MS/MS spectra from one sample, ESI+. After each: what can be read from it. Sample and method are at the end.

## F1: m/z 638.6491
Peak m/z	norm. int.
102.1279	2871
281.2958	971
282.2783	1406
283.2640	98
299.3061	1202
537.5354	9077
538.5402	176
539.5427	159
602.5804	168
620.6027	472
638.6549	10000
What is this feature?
By mass alone: 102.1279 C6H16N+. Candidate ion formulas, none certain: C41H84NO3+ 0.10. Retention 7.2 min.

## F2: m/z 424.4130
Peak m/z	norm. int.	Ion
70.0671	97
101.0607	53
324.3613	70
337.2926	66
338.3783	4150	C23H48N+
345.2121	51
354.3701	81
364.3940	646	C25H50N+
368.3905	209	C24H50NO+
380.3911	102
382.4041	2115	C25H52NO+
424.4155	10000	C27H54NO2+ (precursor)
Best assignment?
Tentative composition C27H54NO2+. Confidence 0.76. Retention 7.2 min.

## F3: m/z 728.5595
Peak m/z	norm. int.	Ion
184.0701	81
247.2448	85
265.2543	74
292.2992	210
308.2907	60
338.2090	107
339.2899	5371	C21H39O3+
365.3064	118
390.2773	2898
455.3373	109
462.2968	184
464.3112	55
469.3656	78
565.5199	222	C36H69O4+
581.5431	140
587.5400	1031	C39H71O3+
669.4522	66
669.5070	111
710.5538	273
728.5601	10000	C41H79NO7P+ (precursor)
Best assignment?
A weak lead: PE O-36:3, C41H78NO7P, [M+H]+. Confidence 0.55. Retention 7.3 min.

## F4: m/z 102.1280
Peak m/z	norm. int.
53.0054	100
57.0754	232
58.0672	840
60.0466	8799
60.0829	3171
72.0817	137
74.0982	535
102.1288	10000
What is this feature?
Tentative composition C6H16N+. Retention 7.3 min.

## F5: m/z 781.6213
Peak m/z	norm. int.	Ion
184.0667	119
307.2557	93
311.2967	264
419.2551	144
478.3285	289
492.3435	595
492.3602	156	C27H52NNaO3P+
493.3463	274
506.3610	158
509.3688	159
576.5163	338
579.5374	170
580.5358	127
598.4822	560
598.5544	1775
640.5488	89
641.5565	178
722.4913	416
722.5461	3261	C40H78NNaO6P+
722.5959	142
741.4708	192
779.1091	197
781.6187	10000	C43H87N2NaO6P+ (precursor)
Identity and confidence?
Likely formula C43H87N2O6P ([M+Na]+, ion C43H87N2NaO6P+). Class: Sphingolipids. Confidence 0.90. Retention 7.3 min.

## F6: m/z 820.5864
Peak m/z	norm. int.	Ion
184.0729	715	C5H15NO4P+
356.2953	80
492.3513	65
504.3420	144
506.3632	172
624.5605	127
636.5631	110
637.5243	147
637.5804	92
657.5662	93
679.5656	5972	C45H75O4+
717.4708	68
759.5076	60
760.5084	541
760.5387	60
762.6019	3130
777.5341	81
778.5231	61
788.6100	61
812.6375	125
817.9529	62
820.5843	10000	C47H83NO8P+ (precursor)
What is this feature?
Tentative composition C47H83NO8P+. Confidence 0.88. Retention 7.3 min.

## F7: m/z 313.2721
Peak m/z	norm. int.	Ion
55.0605	64
57.0362	119
57.0720	342
69.0693	91	C5H9+
71.0863	275	C5H11+
81.0697	142	C6H9+
83.0858	158	C6H11+
85.1010	180	C6H13+
91.0547	1191	C7H7+
95.0854	165	C7H11+
97.1050	68
135.1183	53
149.0224	1109
205.0851	349
239.2366	230	C16H31O+
257.2482	242	C16H33O2+
313.2738	10000	C19H37O3+ (precursor)
Identity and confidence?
A weak lead: MG 16:0, C19H38O4, [M+H-H2O]+. Confidence 0.66. Retention 7.3 min.

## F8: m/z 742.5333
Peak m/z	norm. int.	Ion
120.9658	103
164.0073	512	C2H8NNaO4P+
253.2517	63	C17H33O+
429.2343	110	C20H39NaO6P+
469.3539	52
472.2794	50	C22H44NNaO6P+
579.5338	1241
601.5158	1183	C37H70NaO4+
619.5307	65
699.4953	1062	C37H73NaO8P+
707.5857	56
742.5374	10000	C39H78NNaO8P+ (precursor)
Identity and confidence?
A weak lead: PE 34:0, C39H78NO8P, [M+Na]+. Confidence 0.66. Retention 7.3 min.

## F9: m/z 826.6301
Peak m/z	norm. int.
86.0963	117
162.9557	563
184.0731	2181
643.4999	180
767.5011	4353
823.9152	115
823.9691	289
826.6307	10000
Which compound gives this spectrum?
Tentative composition C47H89NO8P+. Retention 7.4 min.

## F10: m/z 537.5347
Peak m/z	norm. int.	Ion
281.2958	2983	C18H37N2+
282.2803	7959	C18H36NO+
299.3068	2944	C18H39N2O+
519.5275	181
535.8123	90
537.5373	10000	C34H69N2O2+ (precursor)
What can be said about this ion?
Likely N-[2-(hexadecanoylamino)ethyl]hexadecanamide, CCCCCCCCCCCCCCCC(=O)NCCNC(=O)CCCCCCCCCCCCCCC or a close isomer (C34H68N2O2, [M+H]+). Class: Fatty Acyls. Confidence 0.73. Retention 7.4 min.
Ranked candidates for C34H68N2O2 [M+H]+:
0.73 N-[2-(hexadecanoylamino)ethyl]hexadecanamide, CCCCCCCCCCCCCCCC(=O)NCCNC(=O)CCCCCCCCCCCCCCC
0.04 2-hexyl-N-[2-(2-hexyldecanoylamino)ethyl]decanamide, CCCCCCCCC(CCCCCC)C(=O)NCCNC(=O)C(CCCCCC)CCCCCCCC
0.23 not listed

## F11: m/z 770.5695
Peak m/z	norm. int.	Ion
341.3057	1140	C21H41O3+
629.5515	10000	C41H73O4+
770.5704	6382	C43H81NO8P+ (precursor)
Best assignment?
Tentative composition C43H81NO8P+. Confidence 0.71. Retention 7.4 min.

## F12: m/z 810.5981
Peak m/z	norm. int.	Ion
146.9816	246	C2H5NaO4P+
184.0731	113
605.5510	449
627.5338	1377
751.5269	2023	C41H77NaO8P+
807.9898	112
810.6001	10000	C44H86NNaO8P+ (precursor)
What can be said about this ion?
A weak lead: PC 36:1, C44H86NO8P, [M+Na]+. This ion alone may not settle the call. Confidence 0.68. Retention 7.4 min.

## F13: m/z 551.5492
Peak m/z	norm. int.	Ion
95.0857	114
123.1150	105
266.2578	107
267.2785	146	C17H35N2+
268.2652	351	C17H34NO+
281.2957	993	C18H37N2+
282.2792	2938	C18H36NO+
285.2904	125	C17H37N2O+
295.3110	978	C19H39N2+
296.2950	3050	C19H38NO+
299.3066	842	C18H39N2O+
309.3249	129	C20H41N2+
310.3115	322	C20H40NO+
313.3212	940	C19H41N2O+
327.3371	160	C20H43N2O+
533.5413	211	C35H69N2O+
549.7172	118
551.5510	10000	C35H71N2O2+ (precursor)
Best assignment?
Tentatively N-[2-(hexadecanoylamino)ethyl]heptadecanamide, CCCCCCCCCCCCCCCCC(=O)NCCNC(=O)CCCCCCCCCCCCCCC or a related isomer (C35H70N2O2, [M+H]+). Class: Fatty Acyls. Confidence 0.57. Retention 7.5 min.
Ranked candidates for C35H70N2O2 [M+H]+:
0.57 N-[2-(hexadecanoylamino)ethyl]heptadecanamide, CCCCCCCCCCCCCCCCC(=O)NCCNC(=O)CCCCCCCCCCCCCCC
0.08 N-[3-(hexadecanoylamino)propyl]hexadecanamide, CCCCCCCCCCCCCCCC(=O)NCCCNC(=O)CCCCCCCCCCCCCCC
0.35 not listed

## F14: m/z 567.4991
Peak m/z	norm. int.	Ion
57.0767	143
71.0947	159
83.0865	111
95.0849	276
97.1031	186
135.1172	146
137.1323	221
149.1316	154
163.1590	161
211.2062	359
236.2364	193
237.2250	581
237.2368	387
265.2545	410
285.2421	1987	C17H33O3+
311.2611	1593
313.2737	7764	C19H37O3+
339.2849	463
531.5363	145
549.4894	10000	C35H65O4+
549.5322	569
549.5455	958
549.5828	442
567.4961	7393	C35H67O5+ (precursor)
Annotation?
Likely formula C35H66O5 ([M+H]+, ion C35H67O5+). Class: Glycerolipids. Confidence 0.95. Retention 7.5 min.

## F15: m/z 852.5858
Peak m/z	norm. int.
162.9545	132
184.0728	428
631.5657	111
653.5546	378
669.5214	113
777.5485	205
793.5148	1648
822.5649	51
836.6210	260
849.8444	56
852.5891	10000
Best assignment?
Neutral losses: C3H9N to 793.5148, C2H5NO2 to 777.5485. Retention 7.5 min.

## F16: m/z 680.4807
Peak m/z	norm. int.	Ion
327.0786	134
383.1410	379
439.2042	1164	C26H32O4P+
495.2665	2891	C30H40O4P+
551.3293	3987	C34H48O4P+
607.3922	6323	C38H56O4P+
661.3159	222
663.4545	10000	C42H64O4P+
680.4799	1272	C42H67NO4P+ (precursor)
Annotation?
[M+NH4]+ of C42H63O4P, probably Tris(2,4-di-tert-butylphenyl)phosphate, CC(C)(C)c1ccc(OP(=O)(Oc2ccc(C(C)(C)C)cc2C(C)(C)C)Oc2ccc(C(C)(C)C)cc2C(C)(C)C)c(C(C)(C)C)c1. Confidence 0.73. Retention 7.6 min.
Ranked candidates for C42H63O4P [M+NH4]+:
0.73 Tris(2,4-di-tert-butylphenyl)phosphate, CC(C)(C)c1ccc(OP(=O)(Oc2ccc(C(C)(C)C)cc2C(C)(C)C)Oc2ccc(C(C)(C)C)cc2C(C)(C)C)c(C(C)(C)C)c1
0.04 tris(3,5-ditert-butylphenyl) phosphate, CC(C)(C)c1cc(OP(=O)(Oc2cc(C(C)(C)C)cc(C(C)(C)C)c2)Oc2cc(C(C)(C)C)cc(C(C)(C)C)c2)cc(C(C)(C)C)c1
0.23 not listed

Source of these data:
Source: Homo sapiens
Time: 24 h
Method: QTOF positive mode
Genotype: GCKR P446L variant overexpression
Material: cells
Medium: delipidated serum DMEM
Strain: Huh7 Lok cell line
Treatment: oleic acid
Dose: 200 uM
Data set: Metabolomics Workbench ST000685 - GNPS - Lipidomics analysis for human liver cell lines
